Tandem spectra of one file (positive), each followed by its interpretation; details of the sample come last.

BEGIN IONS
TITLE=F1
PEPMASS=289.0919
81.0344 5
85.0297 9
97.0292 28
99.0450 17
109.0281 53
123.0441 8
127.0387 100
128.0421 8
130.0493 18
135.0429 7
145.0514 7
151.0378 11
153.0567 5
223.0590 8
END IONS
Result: Ion formula probably C12H17O8+. A better scan would help confirm this. Estimated probability 0.78. RT = 0.3 min.
Fragment ions: 127.0387 C6H7O3+ (loss of C6H10O5); 123.0441 C7H7O2+ (loss of C5H10O6); 109.0281 C6H5O2+ (loss of C6H12O6); 99.0450 C5H7O2+ (loss of C7H10O6); 97.0292 C5H5O2+ (loss of C7H12O6); 81.0344 C5H5O+

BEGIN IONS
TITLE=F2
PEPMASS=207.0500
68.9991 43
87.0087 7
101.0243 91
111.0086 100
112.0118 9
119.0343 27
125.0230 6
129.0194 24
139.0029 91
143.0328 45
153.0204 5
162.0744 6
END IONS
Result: C7H11O7+; most likely C7H10O7 as [M+H]+. No structure assigned. A better scan would help confirm this. Estimated probability 0.92. RT = 0.5 min.
Fragment ions: 125.0230 C6H5O3+ (loss of CH6O4); 119.0343 C4H7O4+ (loss of C3H4O3); 111.0086 C5H3O3+ (loss of C2H8O4); 101.0243 C4H5O3+ (loss of C3H6O4); 87.0087 C3H3O3+ (loss of C4H8O4)
Possible structures for C7H10O7 [M+H]+ (probability): 2-hydroxy-2-(2-methoxy-2-oxoethyl)butanedioic acid, COC(=O)CC(O)(CC(=O)O)C(=O)O (0.13); not listed (0.87)

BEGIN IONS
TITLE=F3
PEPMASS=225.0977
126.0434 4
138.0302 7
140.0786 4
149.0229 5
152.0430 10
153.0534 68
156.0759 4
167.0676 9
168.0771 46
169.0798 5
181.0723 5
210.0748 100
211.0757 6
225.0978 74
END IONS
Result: [M+H]+ of C9H12N4O3; best candidate, uncertain: Theacrine, Cn1c(=O)c2c(n(C)c1=O)n(C)c(=O)n2C. Class: Imidazopyrimidines. Estimated probability 0.59. RT = 1.5 min.
Fragment ions: 225.0978 C9H13N4O3+ precursor; 210.0748 C8H10N4O3+•; 181.0723 C7H9N4O2+ (loss of C2H4O); 168.0771 C7H10N3O2+ (loss of C2H3NO); 156.0759 C6H10N3O2+ (loss of C3H3NO); 153.0534 C6H7N3O2+•; 138.0302 C5H4N3O2+ (loss of C4H9NO)
Possible structures for C9H12N4O3 [M+H]+ (probability): Theacrine, Cn1c(=O)c2c(n(C)c1=O)n(C)c(=O)n2C (0.59); 8-methoxy-1,3,7-trimethylpurine-2,6-dione, COc1nc2c(c(=O)n(C)c(=O)n2C)n1C (0.08); 8-methoxy-1,3,9-trimethylpurine-2,6-dione, COc1nc2c(=O)n(C)c(=O)n(C)c2n1C (0.06); 7-hydroxy-3,5,8-trimethyl-1H-pteridine-2,4-dione, CN1C=C(O)N(C)c2[nH]c(=O)n(C)c(=O)c21 (0.04); not listed (0.23)

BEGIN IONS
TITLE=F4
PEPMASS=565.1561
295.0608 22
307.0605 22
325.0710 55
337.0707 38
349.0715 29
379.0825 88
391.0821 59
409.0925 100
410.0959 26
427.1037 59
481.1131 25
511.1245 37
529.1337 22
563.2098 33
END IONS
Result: The ion is C26H29O14+. Class: Flavonoids. Estimated probability 1.00. RT = 3.6 min.
Fragment ions: 529.1337 C26H25O12+ (loss of 2 H2O); 511.1245 C26H23O11+ (loss of 3 H2O); 481.1131 C25H21O10+ (loss of CH8O4); 427.1037 C22H19O9+ (loss of C4H10O5); 337.0707 C19H13O6+; 325.0710 C18H13O6+; 307.0605 C18H11O5+; 295.0608 C17H11O5+

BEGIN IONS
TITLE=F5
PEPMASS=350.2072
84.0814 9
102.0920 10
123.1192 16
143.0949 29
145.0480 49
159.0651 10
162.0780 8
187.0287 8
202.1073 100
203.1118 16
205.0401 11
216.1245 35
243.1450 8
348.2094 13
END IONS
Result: Fragments with one fitting formula: 102.0920 C5H12NO+, 84.0814 C5H10N+. RT = 3.7 min

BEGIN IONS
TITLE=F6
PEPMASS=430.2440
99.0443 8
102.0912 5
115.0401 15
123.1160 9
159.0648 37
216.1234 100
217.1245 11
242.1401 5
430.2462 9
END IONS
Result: [M+H]+ of C21H35NO8, probably COC(=O)CCC(=O)OCCN1C(C)(C)CC(OC(=O)CCC(=O)OC)CC1(C)C. Class: Carboxylic acids and derivatives. Estimated probability 0.78. RT = 3.9 min.
Fragment ions: 430.2462 C21H36NO8+ precursor; 242.1401 C12H20NO4+ (loss of C9H16O4); 216.1234 C10H18NO4+; 159.0648 C7H11O4+ (piece *CCOC(=O)CCC(=O)OC); 123.1160 C9H15+; 102.0912 C5H12NO+; 99.0443 C5H7O2+
Possible structures for C21H35NO8 [M+H]+ (probability): COC(=O)CCC(=O)OCCN1C(C)(C)CC(OC(=O)CCC(=O)OC)CC1(C)C (0.78); not listed (0.22)

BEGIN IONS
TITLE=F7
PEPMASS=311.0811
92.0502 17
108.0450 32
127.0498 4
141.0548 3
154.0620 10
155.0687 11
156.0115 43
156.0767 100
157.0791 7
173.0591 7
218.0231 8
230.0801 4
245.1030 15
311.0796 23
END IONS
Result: [M+H]+ of C12H14N4O4S, probably Sulfadimethoxine, COc1cc(NS(=O)(=O)c2ccc(N)cc2)nc(OC)n1. Estimated probability 0.79. RT = 4.3 min.
Fragment ions: 311.0796 C12H15N4O4S+ precursor; 245.1030 C12H13N4O2+ (loss of H2O2S); 218.0231 C6H8N3O4S+ (piece *S(=O)(=O)Nc1cc(OC)nc(OC)n1); 156.0767 C6H10N3O2+ (piece *Nc1cc(OC)nc(OC)n1); 156.0115 C6H6NO2S+ (piece *S(=O)(=O)c1ccc(N)cc1); 155.0687 C6H9N3O2+•; 154.0620 C6H8N3O2+ (piece *Nc1cc(OC)nc(OC)n1); 108.0450 C6H6NO+; 92.0502 C6H6N+ (piece *c1ccc(N)cc1)
Possible structures for C12H14N4O4S [M+H]+ (probability): Sulfadimethoxine, COc1cc(NS(=O)(=O)c2ccc(N)cc2)nc(OC)n1 (0.79); sulphamoprine, COc1cc(OC)nc(NS(=O)(=O)c2ccc(N)cc2)n1 (0.09); Sulfadoxine, COc1ncnc(NS(=O)(=O)c2ccc(N)cc2)c1OC (0.05); not listed (0.07)

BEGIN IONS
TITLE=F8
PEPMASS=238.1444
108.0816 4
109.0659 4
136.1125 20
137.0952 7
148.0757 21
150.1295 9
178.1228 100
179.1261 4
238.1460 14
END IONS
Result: C13H20NO3+; most likely C13H19NO3 as [M+H]+. No structure assigned. Estimated probability 0.86. RT = 5.4 min.
Fragment ions: 238.1460 C13H20NO3+ precursor; 178.1228 C11H16NO+ (loss of C2H4O2); 148.0757 C9H10NO+ (loss of C4H10O2); 137.0952 C9H13O+ (loss of C4H7NO2); 136.1125 C9H14N+ (loss of C4H6O3); 109.0659 C7H9O+ (loss of C6H11NO2); 108.0816 C7H10N+ (loss of C6H10O3)

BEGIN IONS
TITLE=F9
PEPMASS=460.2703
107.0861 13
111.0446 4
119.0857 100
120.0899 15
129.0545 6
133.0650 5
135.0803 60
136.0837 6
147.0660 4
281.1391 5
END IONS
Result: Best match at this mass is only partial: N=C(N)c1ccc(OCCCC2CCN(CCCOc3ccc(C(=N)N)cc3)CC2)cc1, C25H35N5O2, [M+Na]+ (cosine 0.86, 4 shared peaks). Fragments with one fitting formula: 119.0857 C9H11+, 107.0861 C8H11+. RT = 6.3 min

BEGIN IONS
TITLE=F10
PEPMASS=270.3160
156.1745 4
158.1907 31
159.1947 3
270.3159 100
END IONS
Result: [M]+ of C18H40N, probably Dimethyldioctylammonium, CCCCCCCC[N+](C)(C)CCCCCCCC. Class: Organonitrogen compounds. Estimated probability 0.83. RT = 6.7 min.
Fragment ions: 270.3159 C18H40N+ precursor; 158.1907 C10H24N+ (loss of C8H16); 156.1745 C10H22N+ (loss of C8H18)
Possible structures for C18H40N [M]+ (probability): Dimethyldioctylammonium, CCCCCCCC[N+](C)(C)CCCCCCCC (0.83); not listed (0.17)

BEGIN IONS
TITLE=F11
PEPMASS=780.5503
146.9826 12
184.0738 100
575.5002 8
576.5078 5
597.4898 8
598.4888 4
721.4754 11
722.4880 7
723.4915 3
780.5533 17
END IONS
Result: Ion formula probably C42H80NNaO8P+. Class: Glycerophospholipids. Estimated probability 0.62. RT = 7.9 min.
Fragment ions: 780.5533 C42H80NNaO8P+ precursor; 721.4754 C39H71NaO8P+ (loss of C3H9N); 597.4898 C39H65O4+ (loss of C3H15NNaO4P); 575.5002 C35H68NaO4+; 146.9826 C2H5NaO4P+

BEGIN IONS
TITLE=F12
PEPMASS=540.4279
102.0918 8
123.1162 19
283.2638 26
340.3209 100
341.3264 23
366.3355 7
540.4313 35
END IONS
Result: C31H58NO6+; most likely C31H57NO6 as [M+H]+. No structure assigned. Class: Fatty Acyls. Estimated probability 0.81. RT = 7.9 min.
Fragment ions: 540.4313 C31H58NO6+ precursor; 366.3355 C23H44NO2+ (loss of C8H14O4); 340.3209 C21H42NO2+; 283.2638 C18H35O2+; 123.1162 C9H15+; 102.0918 C5H12NO+
Possible structures for C31H57NO6 [M+H]+ (probability): CCCCCCCCCCCCCCCC(=O)OCCN1C(C)(C)CC(OC(=O)CCC(=O)O)CC1(C)C (in silico) (0.23); not listed (0.77)

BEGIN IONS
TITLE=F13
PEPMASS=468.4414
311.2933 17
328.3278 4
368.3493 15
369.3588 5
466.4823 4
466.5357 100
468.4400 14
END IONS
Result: The ion is C29H58NO3+. A better scan would help confirm this. Some main peaks are unassigned, so the spectrum may be mixed. RT = 8.5 min

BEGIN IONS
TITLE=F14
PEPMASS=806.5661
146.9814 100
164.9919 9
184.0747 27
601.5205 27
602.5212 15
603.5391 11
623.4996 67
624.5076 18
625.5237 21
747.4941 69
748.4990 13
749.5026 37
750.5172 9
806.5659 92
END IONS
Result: Ion formula probably C44H82NNaO8P+. Estimated probability 0.74. RT = 8.7 min.
Fragment ions: 806.5659 C44H82NNaO8P+ precursor; 747.4941 C41H73NaO8P+ (loss of C3H9N); 624.5076 C35H72NNaO4P+ (loss of C9H10O4); 603.5391 C42H69NO+•; 601.5205 C39H69O4+; 164.9919 C2H7NaO5P+; 146.9814 C2H5NaO4P+

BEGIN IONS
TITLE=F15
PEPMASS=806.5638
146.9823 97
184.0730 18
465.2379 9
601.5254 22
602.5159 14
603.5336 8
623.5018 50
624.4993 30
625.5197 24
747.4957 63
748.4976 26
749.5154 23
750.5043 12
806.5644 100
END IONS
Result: Ion formula probably C44H82NNaO8P+. Class: Glycerophospholipids. Estimated probability 0.74. RT = 8.8 min.
Fragment ions: 806.5644 C44H82NNaO8P+ precursor; 750.5043 C40H74NNaO8P+ (loss of C4H8); 747.4957 C41H73NaO8P+ (loss of C3H9N); 602.5159 C38H68NO4+; 465.2379 C23H39NaO6P+; 146.9823 C2H5NaO4P+

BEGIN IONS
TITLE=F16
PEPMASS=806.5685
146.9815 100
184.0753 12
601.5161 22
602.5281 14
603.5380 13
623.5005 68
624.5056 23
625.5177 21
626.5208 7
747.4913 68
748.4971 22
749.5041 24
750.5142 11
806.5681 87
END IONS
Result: Ion formula probably C44H82NNaO8P+. Class: Glycerophospholipids. Estimated probability 0.74. RT = 8.8 min.
Fragment ions: 806.5681 C44H82NNaO8P+ precursor; 750.5142 C41H76NaO8P+•; 747.4913 C41H73NaO8P+ (loss of C3H9N); 601.5161 C37H70NaO4+; 184.0753 C12H10NO+; 146.9815 C2H5NaO4P+

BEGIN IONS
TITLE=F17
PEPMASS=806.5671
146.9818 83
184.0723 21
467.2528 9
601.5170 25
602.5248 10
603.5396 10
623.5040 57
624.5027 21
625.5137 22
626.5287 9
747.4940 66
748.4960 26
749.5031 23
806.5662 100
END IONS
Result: Ion formula probably C44H82NNaO8P+. Class: Glycerophospholipids. Estimated probability 0.74. RT = 8.8 min.
Fragment ions: 806.5662 C44H82NNaO8P+ precursor; 747.4940 C41H73NaO8P+ (loss of C3H9N); 603.5396 C42H69NO+•; 467.2528 C23H41NaO6P+; 184.0723 C9H12O4+•; 146.9818 C2H5NaO4P+

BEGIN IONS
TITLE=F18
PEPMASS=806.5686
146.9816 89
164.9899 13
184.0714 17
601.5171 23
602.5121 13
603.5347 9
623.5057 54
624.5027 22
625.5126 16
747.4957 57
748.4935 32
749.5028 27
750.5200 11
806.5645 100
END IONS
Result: Ion formula probably C44H82NNaO8P+. Class: Glycerophospholipids. Estimated probability 0.74. RT = 8.9 min.
Fragment ions: 806.5645 C44H82NNaO8P+ precursor; 747.4957 C41H73NaO8P+ (loss of C3H9N); 623.5057 C41H67O4+ (loss of C3H15NNaO4P); 146.9816 C2H5NaO4P+

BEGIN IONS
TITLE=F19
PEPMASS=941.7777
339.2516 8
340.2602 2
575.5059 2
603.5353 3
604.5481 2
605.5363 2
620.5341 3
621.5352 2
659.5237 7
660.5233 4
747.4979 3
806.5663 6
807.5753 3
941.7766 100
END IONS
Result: Ion formula probably C57H106NaO8+. RT = 9.3 min.
Fragment ions: 941.7766 C57H106NaO8+ precursor; 605.5363 C35H73O7+; 575.5059 C37H67O4+

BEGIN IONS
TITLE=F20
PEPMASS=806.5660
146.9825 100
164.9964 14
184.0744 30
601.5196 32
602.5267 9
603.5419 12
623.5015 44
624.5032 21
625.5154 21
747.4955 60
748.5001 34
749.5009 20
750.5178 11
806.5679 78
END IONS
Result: Ion formula probably C44H82NNaO8P+. Class: Glycerophospholipids. Estimated probability 0.74. RT = 9.4 min.
Fragment ions: 806.5679 C44H82NNaO8P+ precursor; 749.5009 C40H73NNaO8P+•; 748.5001 C41H74NaO8P+•; 747.4955 C41H73NaO8P+ (loss of C3H9N); 146.9825 C2H5NaO4P+

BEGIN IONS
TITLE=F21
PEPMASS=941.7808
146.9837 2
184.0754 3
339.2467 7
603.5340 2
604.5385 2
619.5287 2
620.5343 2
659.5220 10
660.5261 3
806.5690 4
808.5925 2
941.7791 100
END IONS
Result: Ion formula probably C57H106NaO8+. RT = 9.5 min

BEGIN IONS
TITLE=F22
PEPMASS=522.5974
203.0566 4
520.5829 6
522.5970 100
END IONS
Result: The ion is C36H76N+. RT = 9.5 min

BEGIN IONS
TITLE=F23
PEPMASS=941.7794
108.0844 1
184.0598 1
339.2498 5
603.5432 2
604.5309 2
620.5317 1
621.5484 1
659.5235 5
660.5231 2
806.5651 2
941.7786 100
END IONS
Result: Ion formula probably C57H106NaO8+. RT = 9.7 min.
Fragment ions: 941.7786 C57H106NaO8+ precursor; 621.5484 C39H73O5+; 339.2498 C18H36NaO4+

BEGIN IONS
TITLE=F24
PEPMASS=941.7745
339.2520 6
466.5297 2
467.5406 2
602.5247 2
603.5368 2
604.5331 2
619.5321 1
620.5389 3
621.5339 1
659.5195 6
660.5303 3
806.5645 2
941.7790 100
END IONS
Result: Ion formula probably C57H106NaO8+. RT = 9.8 min.
Fragment ions: 941.7790 C57H106NaO8+ precursor; 659.5195 C39H72NaO6+; 620.5389 C39H72O5+•; 619.5321 C39H71O5+; 603.5368 C39H71O4+

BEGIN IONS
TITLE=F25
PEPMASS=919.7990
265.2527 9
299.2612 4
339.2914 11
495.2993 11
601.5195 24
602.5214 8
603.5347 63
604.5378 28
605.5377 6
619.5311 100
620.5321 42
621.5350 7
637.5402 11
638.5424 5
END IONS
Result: Ion formula probably C57H107O8+. RT = 9.8 min.
Fragment ions: 637.5402 C39H73O6+; 619.5311 C39H71O5+; 603.5347 C39H71O4+; 601.5195 C39H69O4+; 265.2527 C18H33O+

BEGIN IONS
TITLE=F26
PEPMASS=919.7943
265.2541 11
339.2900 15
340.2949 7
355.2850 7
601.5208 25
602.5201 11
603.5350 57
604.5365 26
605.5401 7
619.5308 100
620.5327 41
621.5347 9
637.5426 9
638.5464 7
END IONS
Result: Ion formula probably C57H107O8+. RT = 9.9 min.
Fragment ions: 637.5426 C39H73O6+; 619.5308 C39H71O5+; 603.5350 C39H71O4+; 601.5208 C39H69O4+; 355.2850 C21H39O4+; 339.2900 C21H39O3+; 265.2541 C18H33O+

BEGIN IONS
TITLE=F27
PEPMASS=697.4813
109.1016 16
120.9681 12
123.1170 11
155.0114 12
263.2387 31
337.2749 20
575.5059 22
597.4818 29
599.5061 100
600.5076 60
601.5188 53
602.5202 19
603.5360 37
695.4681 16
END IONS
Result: C39H70O8P+; most likely C39H69O8P as [M+H]+. No structure assigned. Class: Glycerophospholipids. A better scan would help confirm this. Estimated probability 0.85. RT = 9.9 min.
Fragment ions: 601.5188 C39H69O4+ (loss of HO4P); 599.5061 C39H67O4+ (loss of H3PO4); 575.5059 C37H67O4+ (loss of C2H3O4P); 337.2749 C21H37O3+; 155.0114 C3H8O5P+; 123.1170 C9H15+; 120.9681 C2H2O4P+; 109.1016 C8H13+

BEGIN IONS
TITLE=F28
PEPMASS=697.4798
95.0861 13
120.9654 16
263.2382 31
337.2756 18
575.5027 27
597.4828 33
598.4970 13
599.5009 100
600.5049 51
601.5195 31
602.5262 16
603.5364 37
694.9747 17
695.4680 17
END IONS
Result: C39H70O8P+; most likely C39H69O8P as [M+H]+. No structure assigned. Class: Glycerophospholipids. Estimated probability 0.90. RT = 10.4 min.
Fragment ions: 602.5262 C39H70O4+•; 601.5195 C39H69O4+ (loss of HO4P); 599.5009 C39H67O4+ (loss of H3PO4); 598.4970 C39H66O4+•; 575.5027 C37H67O4+ (loss of C2H3O4P); 337.2756 C21H37O3+; 263.2382 C18H31O+; 95.0861 C7H11+

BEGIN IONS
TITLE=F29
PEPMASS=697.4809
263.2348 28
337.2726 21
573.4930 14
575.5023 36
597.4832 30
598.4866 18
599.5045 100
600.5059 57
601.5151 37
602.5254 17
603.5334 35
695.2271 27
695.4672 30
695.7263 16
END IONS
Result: The ion is C39H70O8P+. A better scan would help confirm this. RT = 10.4 min

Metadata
Source given for the study: food metagenome
Acquired on: maXis
Extract: ethanol
Material: food and beverage
Method: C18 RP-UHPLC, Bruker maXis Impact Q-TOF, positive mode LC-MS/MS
Project: Global Foodomics dataset 3500
Accession: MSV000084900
